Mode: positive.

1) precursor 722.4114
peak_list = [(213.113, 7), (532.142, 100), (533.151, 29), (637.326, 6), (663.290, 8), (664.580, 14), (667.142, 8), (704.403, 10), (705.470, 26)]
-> Tentative composition C42H57N3NaO6+. This scan alone may not settle the call. Elutes at 639 s.

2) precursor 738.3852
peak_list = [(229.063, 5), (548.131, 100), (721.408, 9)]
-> Tentative composition C42H57KN3O6+. This ion alone may not settle the call. Elutes at 634 s.

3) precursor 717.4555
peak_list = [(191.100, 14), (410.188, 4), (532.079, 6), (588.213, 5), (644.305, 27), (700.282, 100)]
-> Tentative composition C42H61N4O6+. This scan alone may not settle the call. Much of the strong signal is not assigned to this ion. Elutes at 632 s.

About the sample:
Sample origin: Homo sapiens
Instrument: LTQ Velos ETD
Method: LC-MS/MS lipidomics, positive mode
Clinical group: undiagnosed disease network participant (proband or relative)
Material: blood plasma
Title: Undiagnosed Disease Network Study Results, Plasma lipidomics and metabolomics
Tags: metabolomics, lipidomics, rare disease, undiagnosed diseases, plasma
